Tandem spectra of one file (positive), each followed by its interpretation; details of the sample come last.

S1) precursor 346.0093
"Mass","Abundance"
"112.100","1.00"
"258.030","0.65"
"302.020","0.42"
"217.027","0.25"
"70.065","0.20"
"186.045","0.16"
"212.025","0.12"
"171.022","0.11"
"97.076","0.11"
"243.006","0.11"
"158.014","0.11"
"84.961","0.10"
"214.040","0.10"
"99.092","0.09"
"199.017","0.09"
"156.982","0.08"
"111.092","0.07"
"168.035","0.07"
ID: Neutral losses: CO2 to 302.020. Small ions: 111.092 C6H11N2+, 99.092 C5H11N2+, 97.076 C5H9N2+, 70.065 C4H8N+. Commonly read as 70.065 (proline immonium), though other structures fit. Eluted at 8.8 min. Energy setting: 35.

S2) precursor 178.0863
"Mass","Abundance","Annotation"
"56.050","1.00","C3H6N+"
"103.058","0.98",""
"57.053","0.81",""
"102.055","0.68","C4H8NO2+ (C6H4 lost)"
"146.060","0.33","C9H8NO+ (CH4O lost)"
"119.073","0.16","C8H9N+•"
"119.975","0.12",""
"118.967","0.11",""
"118.065","0.10","C8H8N+ (C2H4O2 lost)"
"128.050","0.08","C9H6N+ (CH6O2 lost)"
"178.090","0.07",""
"134.096","0.05","C9H12N+ (CO2 lost)"
"84.960","0.05",""
"91.054","0.05","C7H7+ (C3H5NO2 lost)"
"77.941","0.04",""
"51.940","0.04",""
"105.070","0.04",""
"132.085","0.04",""
ID: Tentative composition C10H12NO2+. The spectrum may be mixed. Eluted at 8.7 min. Energy setting: 35.
Ranked candidates for C10H11NO2 [M+H]+: methyl 2,3-dihydroindole-1-carboxylate, COC(=O)N1CCc2ccccc21 (12%); not listed (88%)

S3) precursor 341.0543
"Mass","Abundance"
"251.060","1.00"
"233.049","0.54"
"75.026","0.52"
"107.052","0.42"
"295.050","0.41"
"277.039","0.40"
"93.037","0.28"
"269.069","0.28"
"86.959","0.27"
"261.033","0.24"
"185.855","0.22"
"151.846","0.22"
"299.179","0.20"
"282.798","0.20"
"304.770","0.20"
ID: Neutral losses: CH2O2 to 295.050, CH2O2 + H2O to 277.039. Eluted at 8.7 min. Energy setting: 35.

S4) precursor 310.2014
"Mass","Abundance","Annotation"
"85.028","1.00","C4H5O2+"
"109.045","0.39",""
"81.070","0.24","C6H9+"
"123.117","0.22","C9H15+"
"86.032","0.21",""
"280.904","0.16",""
"193.109","0.14","C11H15NO2+•"
"109.039","0.14",""
"307.235","0.13",""
ID: Tentative composition C17H28NO4+. Eluted at 8.8 min. Energy setting: 35.

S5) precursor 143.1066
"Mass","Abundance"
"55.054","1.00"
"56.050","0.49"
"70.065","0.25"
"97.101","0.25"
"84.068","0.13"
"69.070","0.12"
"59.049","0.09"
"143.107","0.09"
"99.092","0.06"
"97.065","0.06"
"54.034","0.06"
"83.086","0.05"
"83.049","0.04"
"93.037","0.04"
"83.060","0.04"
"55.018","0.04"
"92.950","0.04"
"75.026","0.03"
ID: Small ions: 99.092 C5H11N2+, 97.101 C7H13+, 97.065 C6H9O+, 83.086 C6H11+, 70.065 C4H8N+, 69.070 C5H9+, 59.049 C3H7O+, 55.054 C4H7+. Commonly read as 70.065 (proline immonium), though other structures fit. The spectrum may be mixed. Eluted at 8.8 min. Energy setting: 35.

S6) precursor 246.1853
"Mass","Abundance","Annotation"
"58.065","1.00","C3H8N+"
"84.960","0.12",""
"145.065","0.10","C10H9O+"
"115.005","0.10",""
"66.997","0.09",""
"107.049","0.09","C7H7O+"
"55.992","0.09",""
ID: Tentatively Desvenlafaxine, CN(C)CC(c1ccc(O)cc1)C1(O)CCCCC1 or a related isomer (C16H25NO2, [M+H-H2O]+). Class: Organooxygen compounds. Eluted at 8.6 min. Energy setting: 35.
Ranked candidates: Desvenlafaxine, CN(C)CC(c1ccc(O)cc1)C1(O)CCCCC1 as [M+H-H2O]+ (38%); 4-[1-(cyclohexen-1-yl)-2-(dimethylamino)ethyl]phenol, CN(C)CC(C1=CCCCC1)c1ccc(O)cc1 as [M+H]+ (7%); not listed (55%)

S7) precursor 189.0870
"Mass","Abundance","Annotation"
"102.055","1.00","C4H8NO2+ (C3H5NO2 lost)"
"56.050","0.73","C3H6N+"
"189.087","0.08","precursor"
"58.065","0.08","C3H8N+"
"74.060","0.07","C3H8NO+"
"143.081","0.04",""
"70.065","0.03",""
"130.074","0.03",""
"84.960","0.03",""
"114.055","0.03",""
"85.076","0.02",""
ID: Tentatively 2-[3-(carboxymethyl)imidazolidin-1-yl]acetic acid, O=C(O)CN1CCN(CC(=O)O)C1 (C7H12N2O4, [M+H]+). Class: Carboxylic acids and derivatives. Eluted at 8.8 min. Energy setting: 35.
Ranked candidates for C7H12N2O4 [M+H]+: 2-[3-(carboxymethyl)imidazolidin-1-yl]acetic acid, O=C(O)CN1CCN(CC(=O)O)C1 (62%); not listed (38%)

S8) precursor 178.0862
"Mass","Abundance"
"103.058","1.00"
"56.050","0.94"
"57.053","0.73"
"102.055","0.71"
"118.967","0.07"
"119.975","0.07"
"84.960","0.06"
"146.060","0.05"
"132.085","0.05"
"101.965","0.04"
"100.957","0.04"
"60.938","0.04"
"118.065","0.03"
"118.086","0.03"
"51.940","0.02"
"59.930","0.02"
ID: Small ions: 56.050 C3H6N+. The spectrum may be mixed. Eluted at 8.8 min. Energy setting: 35.

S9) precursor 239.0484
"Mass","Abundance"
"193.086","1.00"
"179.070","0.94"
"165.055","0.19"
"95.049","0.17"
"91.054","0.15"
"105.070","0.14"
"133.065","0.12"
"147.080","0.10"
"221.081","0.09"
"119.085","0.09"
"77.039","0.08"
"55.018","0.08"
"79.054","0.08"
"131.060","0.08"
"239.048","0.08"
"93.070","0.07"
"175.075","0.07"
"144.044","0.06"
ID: Small ions: 147.080 C10H11O+, 144.044 C9H6NO+, 131.060 C8H7N2+, 119.085 C9H11+, 105.070 C8H9+, 95.049 C6H7O+, 93.070 C7H9+, 91.054 C7H7+, 79.054 C6H7+, 77.039 C6H5+, 55.018 C3H3O+. Commonly read as 91.054 (benzyl or tropylium), though other structures fit. The spectrum may be mixed. Eluted at 8.6 min. Energy setting: 35.

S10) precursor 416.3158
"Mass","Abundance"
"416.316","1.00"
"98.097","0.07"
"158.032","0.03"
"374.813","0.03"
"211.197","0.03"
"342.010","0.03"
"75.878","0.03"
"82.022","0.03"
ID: Tentative composition C26H42NO3+. Eluted at 8.7 min. Energy setting: 35.

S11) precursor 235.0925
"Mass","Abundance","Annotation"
"102.055","1.00","C4H8NO2+ from *CCNCC(=O)O"
"56.050","0.62","C3H6N+"
"132.066","0.33","C5H10NO3+"
"160.060","0.25","C6H10NO4+ from *CCN(CC(=O)O)CC(=O)O"
"86.060","0.12","C4H8NO+"
"189.087","0.11","C7H13N2O4+ (CH2O2 lost)"
"235.093","0.10","precursor"
"74.060","0.08","C3H8NO+"
"114.055","0.07","C5H8NO2+"
"88.039","0.06","C3H6NO2+"
"217.082","0.06","C8H13N2O5+ (H2O lost)"
"60.045","0.03",""
"143.082","0.03",""
ID: Likely Ethylenediaminetriacetic acid, O=C(O)CNCCN(CC(=O)O)CC(=O)O (C8H14N2O6, [M+H]+). Class: Carboxylic acids and derivatives. Eluted at 8.7 min. Energy setting: 35.
Ranked candidates for C8H14N2O6 [M+H]+: Ethylenediaminetriacetic acid, O=C(O)CNCCN(CC(=O)O)CC(=O)O (71%); not listed (29%)

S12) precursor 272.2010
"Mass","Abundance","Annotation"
"272.201","1.00","precursor"
"215.143","0.21","C15H19O+ (C3H7N lost)"
"213.127","0.20","C15H17O+ (C3H9N lost)"
"147.080","0.19","C10H11O+"
"171.080","0.12","C12H11O+"
"148.908","0.07",""
"84.044","0.07","C4H6NO+"
"161.946","0.07",""
"166.068","0.06",""
"121.065","0.06","C8H9O+"
"60.081","0.06","C3H10N+"
"78.947","0.06",""
"70.013","0.06",""
"151.930","0.06",""
"79.047","0.06",""
"60.076","0.06",""
"95.924","0.06",""
"62.023","0.06",""
ID: Tentatively Dextromethorphan, COc1ccc2c(c1)C13CCCCC1C(C2)N(C)CC3 or a related isomer (C18H25NO, [M+H]+). Eluted at 8.8 min. Energy setting: 35.
Ranked candidates for C18H25NO [M+H]+: Dextromethorphan, COc1ccc2c(c1)C13CCCCC1C(C2)N(C)CC3 (34%); not listed (66%)

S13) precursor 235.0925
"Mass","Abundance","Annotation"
"102.055","1.00","C4H8NO2+ from *CCNCC(=O)O"
"56.050","0.63","C3H6N+"
"132.066","0.32","C5H10NO3+"
"160.060","0.26","C6H10NO4+ from *CCN(CC(=O)O)CC(=O)O"
"86.060","0.12","C4H8NO+"
"189.087","0.11","C7H13N2O4+ (CH2O2 lost)"
"235.093","0.10","precursor"
"74.060","0.08","C3H8NO+"
"114.055","0.07","C5H8NO2+"
"217.082","0.06","C8H13N2O5+ (H2O lost)"
"88.039","0.05","C3H6NO2+"
"60.045","0.03",""
"143.082","0.02",""
ID: Likely Ethylenediaminetriacetic acid, O=C(O)CNCCN(CC(=O)O)CC(=O)O (C8H14N2O6, [M+H]+). Class: Carboxylic acids and derivatives. Eluted at 8.7 min. Energy setting: 35.
Ranked candidates for C8H14N2O6 [M+H]+: Ethylenediaminetriacetic acid, O=C(O)CNCCN(CC(=O)O)CC(=O)O (71%); not listed (29%)

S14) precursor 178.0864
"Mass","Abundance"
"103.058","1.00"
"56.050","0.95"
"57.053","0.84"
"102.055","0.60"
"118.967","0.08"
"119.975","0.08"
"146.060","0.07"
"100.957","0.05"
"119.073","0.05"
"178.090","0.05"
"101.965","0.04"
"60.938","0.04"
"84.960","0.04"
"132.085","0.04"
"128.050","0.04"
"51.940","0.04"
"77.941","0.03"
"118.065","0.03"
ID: Small ions: 56.050 C3H6N+. The spectrum may be mixed. Eluted at 8.6 min. Energy setting: 35.

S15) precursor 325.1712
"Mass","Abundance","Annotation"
"109.045","1.00","C7H6F+"
"325.171","0.73","precursor"
"75.026","0.60",""
"93.037","0.49",""
"167.086","0.25","C13H11+"
"223.075","0.23",""
"262.102","0.22","C18H13FN+ (C2H9NO lost)"
"233.060","0.17",""
"91.054","0.15",""
"86.096","0.14","C5H12N+"
"251.107","0.13",""
"247.079","0.13","C17H10FN+•"
"116.049","0.13","C8H6N+"
"195.080","0.13","C14H11O+"
"234.072","0.11",""
"178.078","0.11",""
"251.071","0.09",""
"140.165","0.08",""
ID: Tentatively Citalopram, CN(C)CCCC1(c2ccc(F)cc2)OCc2cc(C#N)ccc21 (C20H21FN2O, [M+H]+). Class: Benzene and substituted derivatives. Eluted at 8.7 min. Energy setting: 35.
Ranked candidates for C20H21FN2O [M+H]+: Citalopram, CN(C)CCCC1(c2ccc(F)cc2)OCc2cc(C#N)ccc21 (69%); not listed (31%)

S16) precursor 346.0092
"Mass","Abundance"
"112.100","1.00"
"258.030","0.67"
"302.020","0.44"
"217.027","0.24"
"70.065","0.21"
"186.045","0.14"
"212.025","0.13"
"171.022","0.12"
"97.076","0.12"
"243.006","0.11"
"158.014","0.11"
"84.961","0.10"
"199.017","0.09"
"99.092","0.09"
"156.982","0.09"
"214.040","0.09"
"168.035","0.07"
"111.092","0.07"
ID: Neutral losses: CO2 to 302.020. Small ions: 111.092 C6H11N2+, 99.092 C5H11N2+, 97.076 C5H9N2+, 70.065 C4H8N+. Commonly read as 70.065 (proline immonium), though other structures fit. Eluted at 8.7 min. Energy setting: 35.

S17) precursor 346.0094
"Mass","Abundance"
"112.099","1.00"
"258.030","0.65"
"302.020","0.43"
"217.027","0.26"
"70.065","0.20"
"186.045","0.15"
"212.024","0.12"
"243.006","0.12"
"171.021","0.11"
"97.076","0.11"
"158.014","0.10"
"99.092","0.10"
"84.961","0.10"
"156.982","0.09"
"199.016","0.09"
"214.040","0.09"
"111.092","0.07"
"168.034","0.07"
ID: Neutral losses: CO2 to 302.020. Small ions: 111.092 C6H11N2+, 99.092 C5H11N2+, 97.076 C5H9N2+, 70.065 C4H8N+. Commonly read as 70.065 (proline immonium), though other structures fit. Eluted at 8.6 min. Energy setting: 35.

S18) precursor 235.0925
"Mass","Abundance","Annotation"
"102.055","1.00","C4H8NO2+ from *CCNCC(=O)O"
"56.050","0.62","C3H6N+"
"132.066","0.33","C5H10NO3+"
"160.061","0.26","C6H10NO4+ from *CCN(CC(=O)O)CC(=O)O"
"86.060","0.12","C4H8NO+"
"189.087","0.11","C7H13N2O4+ (CH2O2 lost)"
"235.093","0.10","precursor"
"74.060","0.08","C3H8NO+"
"114.055","0.07","C5H8NO2+"
"88.040","0.06","C3H6NO2+"
"217.082","0.06","C8H13N2O5+ (H2O lost)"
"60.045","0.03",""
"143.082","0.02",""
ID: Likely Ethylenediaminetriacetic acid, O=C(O)CNCCN(CC(=O)O)CC(=O)O (C8H14N2O6, [M+H]+). Class: Carboxylic acids and derivatives. Eluted at 8.8 min. Energy setting: 35.
Ranked candidates for C8H14N2O6 [M+H]+: Ethylenediaminetriacetic acid, O=C(O)CNCCN(CC(=O)O)CC(=O)O (71%); not listed (29%)

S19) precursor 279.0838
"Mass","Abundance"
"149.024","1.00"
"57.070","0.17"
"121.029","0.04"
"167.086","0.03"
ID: Small ions: 57.070 C4H9+. Ranked ion formulas (unconfirmed): C12H16NaO6+ 0.19. Eluted at 8.7 min. Energy setting: 35.

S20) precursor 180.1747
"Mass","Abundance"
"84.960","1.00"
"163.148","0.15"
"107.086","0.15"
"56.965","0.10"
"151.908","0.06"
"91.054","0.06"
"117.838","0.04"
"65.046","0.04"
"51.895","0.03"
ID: Composition C12H22N+; not identified further. Some main peaks are unassigned, so the spectrum may be mixed. Eluted at 8.7 min. Energy setting: 35.

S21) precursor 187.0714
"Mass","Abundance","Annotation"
"187.071","1.00","precursor"
"97.076","0.32","C5H9N2+ (C2H2O4 lost)"
"83.060","0.14","C4H7N2+"
"142.074","0.12",""
"106.944","0.12",""
"56.050","0.11","C3H6N+"
"70.065","0.11","C4H8N+"
"108.959","0.08",""
"130.050","0.08","C5H8NO3+ (C2H3NO lost)"
"102.055","0.06","C4H8NO2+ (C3H3NO2 lost)"
"60.938","0.06",""
"78.949","0.06",""
"85.076","0.05","C4H9N2+"
"113.019","0.04",""
"88.022","0.03",""
"84.068","0.03",""
"122.938","0.03",""
"81.070","0.03","C6H9+"
ID: Composition C7H11N2O4+; not identified further. Class: Carboxylic acids and derivatives. This scan alone may not settle the call. Eluted at 8.7 min. Energy setting: 35.

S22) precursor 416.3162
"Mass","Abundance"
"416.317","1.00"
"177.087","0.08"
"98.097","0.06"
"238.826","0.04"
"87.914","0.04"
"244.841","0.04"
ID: Tentative composition C26H42NO3+. Eluted at 8.8 min. Energy setting: 35.

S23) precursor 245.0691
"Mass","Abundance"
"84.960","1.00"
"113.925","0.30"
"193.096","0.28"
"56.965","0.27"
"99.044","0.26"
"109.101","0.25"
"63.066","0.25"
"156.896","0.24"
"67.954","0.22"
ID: Small ions: 109.101 C8H13+, 99.044 C5H7O2+. The spectrum may be mixed. Eluted at 8.8 min. Energy setting: 35.

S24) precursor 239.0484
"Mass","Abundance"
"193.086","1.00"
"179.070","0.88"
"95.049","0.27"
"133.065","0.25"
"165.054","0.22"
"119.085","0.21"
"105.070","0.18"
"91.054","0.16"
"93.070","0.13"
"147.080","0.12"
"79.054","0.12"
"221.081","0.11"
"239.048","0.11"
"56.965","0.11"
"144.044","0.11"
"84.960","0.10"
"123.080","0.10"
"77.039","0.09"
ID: Small ions: 147.080 C10H11O+, 123.080 C8H11O+, 119.085 C9H11+, 105.070 C8H9+, 95.049 C6H7O+, 93.070 C7H9+, 91.054 C7H7+, 79.054 C6H7+, 77.039 C6H5+. Commonly read as 91.054 (benzyl or tropylium), though other structures fit. The spectrum may be mixed. Eluted at 8.7 min. Energy setting: 35.

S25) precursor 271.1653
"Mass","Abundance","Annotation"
"130.050","1.00","C5H8NO3+"
"84.044","0.67","C4H6NO+"
"147.076","0.29","C5H11N2O3+"
"84.960","0.22",""
"129.066","0.18","C5H9N2O2+"
"125.096","0.17","C8H13O+"
"56.965","0.16",""
"179.001","0.13",""
"237.222","0.11",""
"188.852","0.11",""
"81.070","0.10","C6H9+"
ID: C13H23N2O4+; most likely C13H22N2O4 as [M+H]+. No structure assigned. Class: Carboxylic acids and derivatives. Eluted at 8.8 min. Energy setting: 35.

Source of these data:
Instrument: Thermo Orbitrap ID-X tribrid
Sample metadata: run type: pooled QC; material: Blood (plasma); chromatography: Reversed phase; Thermo Accucore C18 (100 2.1mm, 2.6um)
Study: Metabolomics of COVID patients
